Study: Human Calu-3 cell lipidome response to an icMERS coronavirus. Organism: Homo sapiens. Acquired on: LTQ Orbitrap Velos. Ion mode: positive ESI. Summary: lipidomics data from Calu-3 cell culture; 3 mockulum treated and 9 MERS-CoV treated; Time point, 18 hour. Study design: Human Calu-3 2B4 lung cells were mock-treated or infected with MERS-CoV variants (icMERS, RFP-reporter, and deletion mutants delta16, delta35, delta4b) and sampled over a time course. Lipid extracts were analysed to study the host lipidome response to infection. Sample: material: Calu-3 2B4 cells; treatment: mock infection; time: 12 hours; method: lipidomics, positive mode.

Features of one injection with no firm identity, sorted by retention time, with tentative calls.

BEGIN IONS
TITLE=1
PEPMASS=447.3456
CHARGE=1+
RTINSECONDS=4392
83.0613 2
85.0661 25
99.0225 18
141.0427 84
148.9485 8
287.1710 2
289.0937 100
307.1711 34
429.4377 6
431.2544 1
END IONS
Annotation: Tentative composition C28H47O4+. A better scan would help confirm this. Much of the strong signal is not assigned to this ion.

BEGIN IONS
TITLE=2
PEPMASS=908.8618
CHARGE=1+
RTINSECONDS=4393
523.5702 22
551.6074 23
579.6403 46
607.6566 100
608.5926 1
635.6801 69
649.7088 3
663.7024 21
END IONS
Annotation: The ion is C57H114NO6+.

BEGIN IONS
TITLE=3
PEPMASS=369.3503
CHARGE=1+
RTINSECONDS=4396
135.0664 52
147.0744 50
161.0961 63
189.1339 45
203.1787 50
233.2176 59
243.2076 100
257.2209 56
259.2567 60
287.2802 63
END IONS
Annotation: Tentative composition C27H45+. A better scan would help confirm this. Much of the strong signal is not assigned to this ion.

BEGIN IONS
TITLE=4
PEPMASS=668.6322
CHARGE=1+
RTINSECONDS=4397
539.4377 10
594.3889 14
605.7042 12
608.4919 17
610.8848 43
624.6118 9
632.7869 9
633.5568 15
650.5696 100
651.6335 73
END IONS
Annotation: The ion is C45H82NO2+. A better scan would help confirm this.

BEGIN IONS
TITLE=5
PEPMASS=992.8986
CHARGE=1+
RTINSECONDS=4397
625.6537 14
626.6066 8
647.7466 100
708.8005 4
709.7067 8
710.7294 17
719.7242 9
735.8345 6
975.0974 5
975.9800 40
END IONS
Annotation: Tentative composition C65H118NO5+. A better scan would help confirm this.

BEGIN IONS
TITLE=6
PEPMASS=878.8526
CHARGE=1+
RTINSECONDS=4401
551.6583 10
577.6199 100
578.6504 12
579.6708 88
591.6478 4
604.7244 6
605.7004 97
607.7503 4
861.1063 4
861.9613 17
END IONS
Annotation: Tentative composition C56H112NO5+. A better scan would help confirm this.

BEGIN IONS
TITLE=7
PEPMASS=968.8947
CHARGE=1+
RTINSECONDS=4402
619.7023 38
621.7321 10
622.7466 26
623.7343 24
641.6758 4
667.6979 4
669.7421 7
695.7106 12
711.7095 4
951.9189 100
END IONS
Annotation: Tentative composition C63H118NO5+. A better scan would help confirm this.

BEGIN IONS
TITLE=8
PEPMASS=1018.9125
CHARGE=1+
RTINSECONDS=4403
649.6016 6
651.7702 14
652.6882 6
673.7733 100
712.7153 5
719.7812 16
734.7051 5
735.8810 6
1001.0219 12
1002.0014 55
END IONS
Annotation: Tentative composition C67H120NO5+. A better scan would help confirm this.

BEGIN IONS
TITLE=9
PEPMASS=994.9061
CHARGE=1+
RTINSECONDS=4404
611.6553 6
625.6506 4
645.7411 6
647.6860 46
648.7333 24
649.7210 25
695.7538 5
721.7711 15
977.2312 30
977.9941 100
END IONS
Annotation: Tentative composition C65H118NO5+. The selected precursor is its M+2 isotope peak.

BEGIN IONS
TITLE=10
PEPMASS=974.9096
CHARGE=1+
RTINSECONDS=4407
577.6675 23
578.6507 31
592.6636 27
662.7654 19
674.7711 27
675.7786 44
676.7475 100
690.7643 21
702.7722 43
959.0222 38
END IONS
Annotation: Tentative composition C62H120NO6+. A better scan would help confirm this.

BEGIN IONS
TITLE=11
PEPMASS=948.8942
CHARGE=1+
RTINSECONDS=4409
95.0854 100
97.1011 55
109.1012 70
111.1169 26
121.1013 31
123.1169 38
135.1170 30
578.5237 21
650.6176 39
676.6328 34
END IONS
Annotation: Ion C60H118NO6+, likely [M+NH4]+ of C60H114O6; structure open.
Peak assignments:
  95.0854 C7H11+
  97.1011 C7H13+
  109.1012 C8H13+
  111.1169 C8H15+
  121.1013 C9H13+
  123.1169 C9H15+
  135.1170 C10H15+

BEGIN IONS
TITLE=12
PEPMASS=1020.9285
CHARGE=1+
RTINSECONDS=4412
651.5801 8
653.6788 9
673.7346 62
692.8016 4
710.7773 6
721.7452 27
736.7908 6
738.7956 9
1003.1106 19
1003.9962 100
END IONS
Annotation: Tentative composition C67H122NO5+. A better scan would help confirm this.

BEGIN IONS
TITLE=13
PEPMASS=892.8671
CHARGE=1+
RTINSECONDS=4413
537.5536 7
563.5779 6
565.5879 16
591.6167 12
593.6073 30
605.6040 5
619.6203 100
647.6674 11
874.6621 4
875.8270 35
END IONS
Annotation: Tentative composition C57H114NO5+.

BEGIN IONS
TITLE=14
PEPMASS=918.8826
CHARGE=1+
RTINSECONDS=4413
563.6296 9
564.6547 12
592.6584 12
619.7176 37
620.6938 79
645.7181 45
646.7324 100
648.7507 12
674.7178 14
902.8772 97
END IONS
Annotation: Tentative composition C59H116NO5+.

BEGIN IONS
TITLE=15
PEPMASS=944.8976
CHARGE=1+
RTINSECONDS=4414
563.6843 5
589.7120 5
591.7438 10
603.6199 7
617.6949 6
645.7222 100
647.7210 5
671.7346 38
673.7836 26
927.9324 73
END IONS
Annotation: Tentative composition C61H118NO5+. A better scan would help confirm this.

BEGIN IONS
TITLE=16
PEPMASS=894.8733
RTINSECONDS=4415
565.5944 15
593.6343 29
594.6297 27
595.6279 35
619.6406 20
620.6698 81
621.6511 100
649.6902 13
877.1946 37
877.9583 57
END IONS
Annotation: Tentative composition C57H114NO5+. The selected precursor is its M+2 isotope peak.

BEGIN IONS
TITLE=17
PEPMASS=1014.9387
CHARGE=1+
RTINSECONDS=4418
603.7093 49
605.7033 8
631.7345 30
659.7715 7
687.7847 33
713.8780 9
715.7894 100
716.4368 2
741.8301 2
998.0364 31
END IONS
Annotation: Tentative composition C65H124NO6+.

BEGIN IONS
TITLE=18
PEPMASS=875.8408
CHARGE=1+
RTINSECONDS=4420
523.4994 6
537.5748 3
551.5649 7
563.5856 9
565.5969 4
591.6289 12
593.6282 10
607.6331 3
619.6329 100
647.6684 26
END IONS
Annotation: The ion is C57H111O5+. A better scan would help confirm this.

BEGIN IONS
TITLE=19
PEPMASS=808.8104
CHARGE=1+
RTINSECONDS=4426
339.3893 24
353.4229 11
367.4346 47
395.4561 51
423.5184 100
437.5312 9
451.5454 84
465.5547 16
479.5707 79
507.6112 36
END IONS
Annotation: Tentative composition C52H106NO4+. A better scan would help confirm this. Much of the strong signal is not assigned to this ion.

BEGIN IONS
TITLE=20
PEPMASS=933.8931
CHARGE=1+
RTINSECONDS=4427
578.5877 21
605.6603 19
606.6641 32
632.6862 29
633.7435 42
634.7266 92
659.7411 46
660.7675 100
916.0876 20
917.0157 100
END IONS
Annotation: Tentative composition C59H117N2O5+. A better scan would help confirm this.

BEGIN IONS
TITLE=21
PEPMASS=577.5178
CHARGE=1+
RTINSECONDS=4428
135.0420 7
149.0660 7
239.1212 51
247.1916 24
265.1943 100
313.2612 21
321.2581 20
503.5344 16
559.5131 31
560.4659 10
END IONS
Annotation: The ion is C37H69O4+. A better scan would help confirm this.

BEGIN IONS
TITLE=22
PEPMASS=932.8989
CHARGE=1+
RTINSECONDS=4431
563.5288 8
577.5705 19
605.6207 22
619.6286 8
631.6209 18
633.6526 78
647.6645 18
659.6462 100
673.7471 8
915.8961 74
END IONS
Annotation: Ion C60H118NO5+, likely [M+H]+ of C60H117NO5; structure open.

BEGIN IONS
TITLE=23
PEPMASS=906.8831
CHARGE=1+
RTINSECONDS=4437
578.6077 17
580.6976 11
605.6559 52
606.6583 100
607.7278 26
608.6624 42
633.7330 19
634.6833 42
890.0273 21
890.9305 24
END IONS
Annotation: Tentative composition C58H116NO5+.

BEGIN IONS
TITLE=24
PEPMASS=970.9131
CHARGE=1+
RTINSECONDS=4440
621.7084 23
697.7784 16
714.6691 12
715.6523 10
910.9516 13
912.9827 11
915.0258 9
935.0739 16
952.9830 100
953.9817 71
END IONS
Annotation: Tentative composition C63H120NO5+.

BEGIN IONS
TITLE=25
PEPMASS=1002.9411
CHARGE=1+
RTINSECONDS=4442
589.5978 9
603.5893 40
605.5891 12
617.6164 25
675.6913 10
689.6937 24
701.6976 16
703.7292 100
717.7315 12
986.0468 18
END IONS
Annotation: Tentative composition C64H124NO6+.

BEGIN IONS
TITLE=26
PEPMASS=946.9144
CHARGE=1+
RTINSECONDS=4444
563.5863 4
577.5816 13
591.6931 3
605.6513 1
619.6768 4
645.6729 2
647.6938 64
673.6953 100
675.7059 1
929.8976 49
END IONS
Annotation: Tentative composition C61H120NO5+. A better scan would help confirm this.

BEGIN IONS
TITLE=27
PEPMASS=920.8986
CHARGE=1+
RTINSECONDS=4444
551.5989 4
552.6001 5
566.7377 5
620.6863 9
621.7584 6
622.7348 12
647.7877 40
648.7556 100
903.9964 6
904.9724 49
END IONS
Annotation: Tentative composition C59H118NO5+.

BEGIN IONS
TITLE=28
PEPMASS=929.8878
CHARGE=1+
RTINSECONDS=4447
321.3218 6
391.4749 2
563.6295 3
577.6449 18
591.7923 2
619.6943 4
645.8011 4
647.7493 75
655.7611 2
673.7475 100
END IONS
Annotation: Tentative composition C61H117O5+. This ion alone may not settle the call.

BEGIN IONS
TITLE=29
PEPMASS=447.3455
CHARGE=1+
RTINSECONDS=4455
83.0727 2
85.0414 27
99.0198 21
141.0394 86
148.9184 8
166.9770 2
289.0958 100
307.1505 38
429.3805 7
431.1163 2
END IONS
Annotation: Tentative composition C28H47O4+. A better scan would help confirm this. Much of the strong signal is not assigned to this ion.

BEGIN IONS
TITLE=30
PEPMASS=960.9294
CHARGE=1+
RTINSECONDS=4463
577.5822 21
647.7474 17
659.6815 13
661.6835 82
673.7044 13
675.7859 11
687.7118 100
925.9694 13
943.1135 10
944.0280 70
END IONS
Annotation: Tentative composition C62H122NO5+. A better scan would help confirm this.
